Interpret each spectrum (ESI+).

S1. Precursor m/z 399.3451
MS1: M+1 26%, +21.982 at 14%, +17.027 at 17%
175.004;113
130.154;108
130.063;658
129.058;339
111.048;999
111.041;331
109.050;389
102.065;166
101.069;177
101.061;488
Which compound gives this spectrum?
Ion formula C24H47O4+; adduct and structure open. A better scan would help confirm this. Some main peaks are unassigned, so the spectrum may be mixed. Retention 220 s. CE 20.

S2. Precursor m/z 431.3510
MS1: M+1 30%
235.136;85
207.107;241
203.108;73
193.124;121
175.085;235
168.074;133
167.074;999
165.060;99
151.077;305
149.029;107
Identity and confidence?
Ion formula probably C28H47O3+. Some main peaks are unassigned, so the spectrum may be mixed. Retention 228 s. CE 20.

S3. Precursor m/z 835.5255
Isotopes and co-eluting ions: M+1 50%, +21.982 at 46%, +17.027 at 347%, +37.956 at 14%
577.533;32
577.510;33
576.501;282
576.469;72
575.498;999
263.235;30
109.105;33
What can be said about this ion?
Tentatively the lipid PI 34:2 (C43H79O13P, [M+H]+). Confidence 0.63. Retention 230 s. CE 20.

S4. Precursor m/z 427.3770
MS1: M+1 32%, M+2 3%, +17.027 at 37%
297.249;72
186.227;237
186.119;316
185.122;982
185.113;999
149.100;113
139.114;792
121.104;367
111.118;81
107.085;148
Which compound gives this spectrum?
Ion formula C26H51O4+; adduct and structure open. Another ion of the same compound would help confirm this. Some main peaks are unassigned, so the spectrum may be mixed. Retention 235 s. CE 20.

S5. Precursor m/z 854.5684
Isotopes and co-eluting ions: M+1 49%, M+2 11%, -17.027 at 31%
579.530;44
578.536;111
578.511;137 = C36H68NO4+
578.480;220 = C35H64NO5+
577.514;999
566.627;33
566.081;70
Identity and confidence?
Ion formula probably C43H85NO13P+. Confidence 0.88. Retention 243 s. CE 20.

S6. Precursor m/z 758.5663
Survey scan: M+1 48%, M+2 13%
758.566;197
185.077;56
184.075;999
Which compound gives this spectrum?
Tentatively the lipid PC 34:2 (C42H80NO8P, [M+H]+). Confidence 0.54. Retention 252 s. CE 20.

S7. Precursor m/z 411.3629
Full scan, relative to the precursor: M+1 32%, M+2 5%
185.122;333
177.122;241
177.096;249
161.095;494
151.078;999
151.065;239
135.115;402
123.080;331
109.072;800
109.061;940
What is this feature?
No confident formula. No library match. Retention 255 s. CE 20.

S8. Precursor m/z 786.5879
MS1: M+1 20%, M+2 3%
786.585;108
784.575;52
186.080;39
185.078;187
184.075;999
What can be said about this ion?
Probably PC 36:3, C44H82NO8P, as [M+H]+. The selected precursor is its M+2 isotope peak. Confidence 0.77. Retention 257 s. CE 20.

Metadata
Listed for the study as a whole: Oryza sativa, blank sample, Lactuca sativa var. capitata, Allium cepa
Instrument: Waters Xevo G2 Q-Tof
Sample: organism: Sesamum indicum; tissue: seed
Project: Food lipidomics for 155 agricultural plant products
